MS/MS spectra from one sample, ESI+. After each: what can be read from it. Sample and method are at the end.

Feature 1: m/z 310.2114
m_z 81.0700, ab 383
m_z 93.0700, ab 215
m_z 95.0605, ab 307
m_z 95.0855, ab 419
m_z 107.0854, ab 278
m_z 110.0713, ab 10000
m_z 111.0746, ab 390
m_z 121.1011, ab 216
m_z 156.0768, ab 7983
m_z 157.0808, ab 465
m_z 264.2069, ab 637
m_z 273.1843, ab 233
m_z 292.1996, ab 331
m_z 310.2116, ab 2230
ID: [M+H]+ of C16H27N3O3; best candidate, uncertain: C10:0 N-Acyl Histidine, CCCCCCCCCC(=O)NC(Cc1cnc[nH]1)C(=O)O. Class: Carboxylic acids and derivatives. (p = 0.59). It comes off at 205 s.
Annotated peaks: 310.2116: C16H28N3O3+ precursor; 264.2069: C15H26N3O+ loss of CH2O2; 156.0768: C6H10N3O2+; 110.0713: C5H8N3+; 95.0855: C7H11+
Possible structures for C16H27N3O3 [M+H]+ (probability): C10:0 N-Acyl Histidine, CCCCCCCCCC(=O)NC(Cc1cnc[nH]1)C(=O)O, p=59%; none of these, p=41%

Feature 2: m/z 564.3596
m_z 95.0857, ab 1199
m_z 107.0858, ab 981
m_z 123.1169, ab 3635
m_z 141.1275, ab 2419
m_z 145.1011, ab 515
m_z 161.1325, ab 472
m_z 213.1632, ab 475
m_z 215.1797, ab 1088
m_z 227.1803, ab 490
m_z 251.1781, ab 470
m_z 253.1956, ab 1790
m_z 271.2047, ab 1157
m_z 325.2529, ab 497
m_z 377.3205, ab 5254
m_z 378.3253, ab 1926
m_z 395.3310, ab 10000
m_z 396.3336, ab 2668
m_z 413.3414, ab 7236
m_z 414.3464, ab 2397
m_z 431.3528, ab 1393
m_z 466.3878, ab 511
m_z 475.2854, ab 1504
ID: Likely formula C28H50O8S ([M+NH4]+, ion C28H54NO8S+). It comes off at 261 s.

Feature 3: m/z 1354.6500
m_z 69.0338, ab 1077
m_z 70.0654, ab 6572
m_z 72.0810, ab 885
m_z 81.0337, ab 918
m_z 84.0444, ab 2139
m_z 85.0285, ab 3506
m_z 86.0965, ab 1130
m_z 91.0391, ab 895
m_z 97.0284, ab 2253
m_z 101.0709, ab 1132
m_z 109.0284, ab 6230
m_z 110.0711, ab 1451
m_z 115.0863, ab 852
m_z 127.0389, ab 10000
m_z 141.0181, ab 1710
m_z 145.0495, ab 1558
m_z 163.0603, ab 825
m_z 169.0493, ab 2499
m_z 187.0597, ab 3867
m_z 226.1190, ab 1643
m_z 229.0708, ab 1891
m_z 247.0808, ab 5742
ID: By mass alone: 115.0863 C5H11N2O+, 110.0711 C5H8N3+, 109.0284 C6H5O2+, 101.0709 C4H9N2O+, 97.0284 C5H5O2+, 91.0391 C3H7O3+, 86.0965 C5H12N+, 85.0285 C4H5O2+, 84.0444 C4H6NO+, 81.0337 C5H5O+, 72.0810 C4H10N+, 70.0654 C4H8N+, 69.0338 C4H5O+. Often a marker: 84.0444 (glutamate or glutamine fragment), 70.0654 (proline immonium); isomers are possible. Formula: undetermined. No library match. It comes off at 197 s.

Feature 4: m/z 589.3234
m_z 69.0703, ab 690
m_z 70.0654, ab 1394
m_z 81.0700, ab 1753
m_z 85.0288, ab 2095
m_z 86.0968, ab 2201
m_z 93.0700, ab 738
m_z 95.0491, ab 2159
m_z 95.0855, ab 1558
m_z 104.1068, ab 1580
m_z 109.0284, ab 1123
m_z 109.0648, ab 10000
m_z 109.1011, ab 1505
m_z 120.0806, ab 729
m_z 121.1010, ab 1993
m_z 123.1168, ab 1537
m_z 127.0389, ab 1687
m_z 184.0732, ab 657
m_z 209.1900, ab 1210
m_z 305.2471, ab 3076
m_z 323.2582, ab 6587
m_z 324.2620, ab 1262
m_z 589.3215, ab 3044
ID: By mass alone: 123.1168 C9H15+, 121.1010 C9H13+, 120.0806 C8H10N+, 109.1011 C8H13+, 109.0648 C7H9O+, 109.0284 C6H5O2+, 104.1068 C5H14NO+, 95.0855 C7H11+, 93.0700 C7H9+, 86.0968 C5H12N+, 85.0288 C4H5O2+, 81.0700 C6H9+, 70.0654 C4H8N+, 69.0703 C5H9+. Often a marker: 104.1068 (choline); isomers are possible. Formula: undetermined. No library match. It comes off at 198 s.

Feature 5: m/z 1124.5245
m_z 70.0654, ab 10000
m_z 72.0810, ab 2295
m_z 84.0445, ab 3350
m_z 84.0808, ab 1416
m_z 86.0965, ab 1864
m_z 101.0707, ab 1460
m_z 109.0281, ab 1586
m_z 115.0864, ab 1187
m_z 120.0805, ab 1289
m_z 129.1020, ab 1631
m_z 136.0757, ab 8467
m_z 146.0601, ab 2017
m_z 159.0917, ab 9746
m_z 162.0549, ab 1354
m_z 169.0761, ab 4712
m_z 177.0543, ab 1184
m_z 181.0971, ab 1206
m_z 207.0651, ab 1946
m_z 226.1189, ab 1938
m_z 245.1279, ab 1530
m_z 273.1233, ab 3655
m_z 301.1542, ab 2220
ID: By mass alone: 159.0917 C10H11N2+, 136.0757 C8H10NO+, 120.0805 C8H10N+, 115.0864 C5H11N2O+, 101.0707 C4H9N2O+, 86.0965 C5H12N+, 84.0808 C5H10N+, 84.0445 C4H6NO+, 72.0810 C4H10N+, 70.0654 C4H8N+. Often a marker: 159.0917 (tryptophan immonium), 136.0757 (tyrosine immonium), 86.0965 (leucine or isoleucine immonium); isomers are possible. Formula: undetermined. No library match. It comes off at 217 s.

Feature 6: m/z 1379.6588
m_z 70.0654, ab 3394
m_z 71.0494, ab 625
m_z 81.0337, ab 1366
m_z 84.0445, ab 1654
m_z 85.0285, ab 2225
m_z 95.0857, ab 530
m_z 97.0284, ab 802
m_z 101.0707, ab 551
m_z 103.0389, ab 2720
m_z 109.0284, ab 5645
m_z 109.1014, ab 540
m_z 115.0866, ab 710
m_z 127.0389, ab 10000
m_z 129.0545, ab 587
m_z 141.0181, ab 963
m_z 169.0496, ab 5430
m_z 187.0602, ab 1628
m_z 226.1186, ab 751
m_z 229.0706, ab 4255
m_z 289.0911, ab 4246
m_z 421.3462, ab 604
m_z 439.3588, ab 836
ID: By mass alone: 115.0866 C5H11N2O+, 109.1014 C8H13+, 109.0284 C6H5O2+, 103.0389 C4H7O3+, 101.0707 C4H9N2O+, 97.0284 C5H5O2+, 95.0857 C7H11+, 85.0285 C4H5O2+, 84.0445 C4H6NO+, 81.0337 C5H5O+, 71.0494 C4H7O+, 70.0654 C4H8N+. Often a marker: 84.0445 (glutamate or glutamine fragment), 70.0654 (proline immonium); isomers are possible. Formula: undetermined. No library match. It comes off at 218 s.

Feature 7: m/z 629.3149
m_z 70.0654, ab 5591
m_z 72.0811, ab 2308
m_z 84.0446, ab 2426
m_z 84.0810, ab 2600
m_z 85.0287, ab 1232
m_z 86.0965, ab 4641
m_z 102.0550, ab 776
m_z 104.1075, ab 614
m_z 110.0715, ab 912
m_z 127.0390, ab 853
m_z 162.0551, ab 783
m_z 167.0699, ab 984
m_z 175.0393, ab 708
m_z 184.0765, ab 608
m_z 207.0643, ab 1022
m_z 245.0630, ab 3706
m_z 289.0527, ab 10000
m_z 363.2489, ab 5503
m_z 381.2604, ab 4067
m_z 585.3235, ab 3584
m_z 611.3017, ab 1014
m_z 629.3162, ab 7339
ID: Losses from the precursor: CO2 to 585.3235. By mass alone: 104.1075 C5H14NO+, 102.0550 C4H8NO2+, 86.0965 C5H12N+, 85.0287 C4H5O2+, 84.0810 C5H10N+, 84.0446 C4H6NO+, 72.0811 C4H10N+, 70.0654 C4H8N+. Often a marker: 86.0965 (leucine or isoleucine immonium), 84.0810 (lysine or pipecolate immonium), 84.0446 (glutamate or glutamine fragment); isomers are possible. Formula: undetermined. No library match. It comes off at 198 s.

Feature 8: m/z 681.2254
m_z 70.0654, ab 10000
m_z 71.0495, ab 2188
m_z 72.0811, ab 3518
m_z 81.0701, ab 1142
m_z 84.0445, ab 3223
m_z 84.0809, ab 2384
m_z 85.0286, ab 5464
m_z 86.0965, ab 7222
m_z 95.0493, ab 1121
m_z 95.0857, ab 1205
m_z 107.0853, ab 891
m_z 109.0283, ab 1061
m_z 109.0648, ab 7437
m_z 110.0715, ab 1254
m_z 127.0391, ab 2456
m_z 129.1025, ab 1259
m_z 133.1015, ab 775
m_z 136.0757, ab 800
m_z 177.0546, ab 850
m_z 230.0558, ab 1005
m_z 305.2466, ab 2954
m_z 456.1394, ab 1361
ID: By mass alone: 136.0757 C8H10NO+, 133.1015 C10H13+, 129.1025 C6H13N2O+, 109.0648 C7H9O+, 107.0853 C8H11+, 95.0857 C7H11+, 95.0493 C6H7O+, 86.0965 C5H12N+, 85.0286 C4H5O2+, 84.0809 C5H10N+, 84.0445 C4H6NO+, 81.0701 C6H9+, 72.0811 C4H10N+, 71.0495 C4H7O+, 70.0654 C4H8N+. Often a marker: 84.0809 (lysine or pipecolate immonium), 84.0445 (glutamate or glutamine fragment), 70.0654 (proline immonium); isomers are possible. Formula: undetermined. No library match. It comes off at 203 s.

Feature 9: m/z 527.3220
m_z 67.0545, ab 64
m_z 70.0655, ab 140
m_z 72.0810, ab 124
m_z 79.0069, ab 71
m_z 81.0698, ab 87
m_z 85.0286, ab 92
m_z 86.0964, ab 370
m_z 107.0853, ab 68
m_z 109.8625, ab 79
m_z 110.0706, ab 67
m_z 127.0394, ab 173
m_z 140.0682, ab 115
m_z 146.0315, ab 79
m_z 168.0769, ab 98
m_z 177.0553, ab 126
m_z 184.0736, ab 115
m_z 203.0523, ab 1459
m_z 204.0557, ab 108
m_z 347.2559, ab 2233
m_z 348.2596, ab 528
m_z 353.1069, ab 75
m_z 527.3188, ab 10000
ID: By mass alone: 86.0964 C5H12N+, 72.0810 C4H10N+, 70.0655 C4H8N+. Formula: undetermined. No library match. It comes off at 199 s.

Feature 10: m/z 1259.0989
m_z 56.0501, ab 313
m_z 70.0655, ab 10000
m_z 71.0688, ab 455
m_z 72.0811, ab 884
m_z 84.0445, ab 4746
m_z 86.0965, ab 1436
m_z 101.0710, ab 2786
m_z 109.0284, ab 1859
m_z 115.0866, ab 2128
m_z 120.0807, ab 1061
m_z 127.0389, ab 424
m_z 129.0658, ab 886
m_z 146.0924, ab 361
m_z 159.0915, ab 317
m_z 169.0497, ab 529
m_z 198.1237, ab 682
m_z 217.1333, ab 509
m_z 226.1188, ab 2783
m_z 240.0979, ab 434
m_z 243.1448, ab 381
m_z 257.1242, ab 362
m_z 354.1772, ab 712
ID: By mass alone: 129.0658 C5H9N2O2+, 120.0807 C8H10N+, 115.0866 C5H11N2O+, 109.0284 C6H5O2+, 101.0710 C4H9N2O+, 86.0965 C5H12N+, 84.0445 C4H6NO+, 72.0811 C4H10N+, 70.0655 C4H8N+. Often a marker: 84.0445 (glutamate or glutamine fragment), 70.0655 (proline immonium); isomers are possible. Formula: undetermined. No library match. It comes off at 246 s.

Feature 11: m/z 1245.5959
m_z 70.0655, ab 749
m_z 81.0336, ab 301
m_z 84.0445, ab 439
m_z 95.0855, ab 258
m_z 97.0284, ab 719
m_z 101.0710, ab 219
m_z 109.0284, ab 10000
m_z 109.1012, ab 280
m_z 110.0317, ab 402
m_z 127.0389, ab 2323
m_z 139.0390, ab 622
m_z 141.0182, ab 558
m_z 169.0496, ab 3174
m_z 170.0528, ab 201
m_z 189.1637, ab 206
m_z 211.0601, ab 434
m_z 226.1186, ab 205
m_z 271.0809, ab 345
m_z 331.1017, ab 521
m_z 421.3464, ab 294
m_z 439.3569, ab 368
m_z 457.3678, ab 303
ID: Tentatively Soyasaponin Ah, CC(=O)OCC1OC(OC2C(O)COC(OC3C(O)C(C)(C)CC4C5=CCC6C7(C)CCC(OC8OC(C(=O)O)C(O)C(O)C8OC8OCC(O)C(O)C8O)C(C)(CO)C7CCC6(C)C5(C)CCC43C)C2O)C(OC(C)=O)C(OC(C)=O)C1OC(C)=O or a related isomer (C60H92O27, [M+H]+). (p = 0.51). It comes off at 250 s.
Annotated peaks: 331.1017: C14H19O9+; 211.0601: C10H11O5+; 169.0496: C8H9O4+; 141.0182: C6H5O4+; 139.0390: C7H7O3+; 109.0284: C6H5O2+; 97.0284: C5H5O2+
Possible structures for C60H92O27 [M+H]+ (probability): Soyasaponin Ah, CC(=O)OCC1OC(OC2C(O)COC(OC3C(O)C(C)(C)CC4C5=CCC6C7(C)CCC(OC8OC(C(=O)O)C(O)C(O)C8OC8OCC(O)C(O)C8O)C(C)(CO)C7CCC6(C)C5(C)CCC43C)C2O)C(OC(C)=O)C(OC(C)=O)C1OC(C)=O, p=51%; none of these, p=49%

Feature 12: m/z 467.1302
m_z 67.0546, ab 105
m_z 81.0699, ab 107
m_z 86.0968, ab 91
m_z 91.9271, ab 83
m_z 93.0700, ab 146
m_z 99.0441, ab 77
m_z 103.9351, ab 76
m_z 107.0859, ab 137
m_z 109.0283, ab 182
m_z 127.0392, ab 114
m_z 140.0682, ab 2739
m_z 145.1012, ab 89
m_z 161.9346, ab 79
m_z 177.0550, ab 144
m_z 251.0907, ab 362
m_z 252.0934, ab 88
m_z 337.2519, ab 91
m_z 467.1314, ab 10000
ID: Best ion formula, uncertain: C23H24NaO9+. This ion alone may not settle the call. It comes off at 231 s.

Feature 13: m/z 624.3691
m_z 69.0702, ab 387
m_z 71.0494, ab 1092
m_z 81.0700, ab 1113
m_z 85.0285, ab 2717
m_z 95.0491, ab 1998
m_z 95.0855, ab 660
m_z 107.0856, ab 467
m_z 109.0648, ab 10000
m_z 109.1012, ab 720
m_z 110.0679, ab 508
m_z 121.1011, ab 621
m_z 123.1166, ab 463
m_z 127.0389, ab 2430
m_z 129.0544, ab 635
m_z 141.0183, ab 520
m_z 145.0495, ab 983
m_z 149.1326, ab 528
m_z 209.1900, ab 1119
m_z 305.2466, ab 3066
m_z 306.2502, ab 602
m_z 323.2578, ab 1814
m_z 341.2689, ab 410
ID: By mass alone: 149.1326 C11H17+, 121.1011 C9H13+, 109.1012 C8H13+, 109.0648 C7H9O+, 95.0855 C7H11+, 95.0491 C6H7O+, 85.0285 C4H5O2+, 81.0700 C6H9+, 71.0494 C4H7O+. Tentative formulas, best first: C40H50NO5+ 0.19; C28H54N3O12+ 0.16. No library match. It comes off at 199 s.

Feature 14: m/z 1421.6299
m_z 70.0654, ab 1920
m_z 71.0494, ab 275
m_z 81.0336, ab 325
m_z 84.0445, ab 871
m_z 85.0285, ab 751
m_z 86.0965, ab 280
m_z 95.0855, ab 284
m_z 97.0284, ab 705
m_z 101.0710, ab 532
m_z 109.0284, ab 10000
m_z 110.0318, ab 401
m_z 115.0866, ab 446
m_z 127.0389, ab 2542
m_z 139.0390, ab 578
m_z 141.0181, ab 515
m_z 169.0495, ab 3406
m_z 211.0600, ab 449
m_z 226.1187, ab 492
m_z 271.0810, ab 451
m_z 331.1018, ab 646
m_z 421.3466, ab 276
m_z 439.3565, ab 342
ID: By mass alone: 139.0390 C7H7O3+, 109.0284 C6H5O2+, 101.0710 C4H9N2O+, 97.0284 C5H5O2+, 85.0285 C4H5O2+, 84.0445 C4H6NO+, 70.0654 C4H8N+. Often a marker: 70.0654 (proline immonium); isomers are possible. Formula: undetermined. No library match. It comes off at 241 s.

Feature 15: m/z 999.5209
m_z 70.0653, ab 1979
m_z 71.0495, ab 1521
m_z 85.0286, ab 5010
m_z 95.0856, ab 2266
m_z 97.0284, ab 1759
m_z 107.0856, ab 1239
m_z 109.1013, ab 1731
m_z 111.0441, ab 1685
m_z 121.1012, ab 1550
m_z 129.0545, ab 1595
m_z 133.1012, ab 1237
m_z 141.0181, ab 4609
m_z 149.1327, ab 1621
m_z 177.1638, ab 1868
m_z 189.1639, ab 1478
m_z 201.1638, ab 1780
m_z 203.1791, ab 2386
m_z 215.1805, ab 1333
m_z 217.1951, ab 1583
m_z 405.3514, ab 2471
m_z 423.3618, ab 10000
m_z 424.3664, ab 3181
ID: By mass alone: 149.1327 C11H17+, 133.1012 C10H13+, 121.1012 C9H13+, 111.0441 C6H7O2+, 109.1013 C8H13+, 107.0856 C8H11+, 97.0284 C5H5O2+, 95.0856 C7H11+, 85.0286 C4H5O2+, 71.0495 C4H7O+, 70.0653 C4H8N+. Often a marker: 70.0653 (proline immonium); isomers are possible. Formula: undetermined. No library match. It comes off at 253 s.

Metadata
Organism or sample type: Mus musculus
Instrument: Q Exactive
Study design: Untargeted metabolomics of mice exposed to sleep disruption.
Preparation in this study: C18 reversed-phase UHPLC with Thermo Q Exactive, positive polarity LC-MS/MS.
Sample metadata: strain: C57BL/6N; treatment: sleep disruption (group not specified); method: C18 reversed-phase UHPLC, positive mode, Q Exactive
Data set: ONR MouseStudy
Tags: Sleep disruption
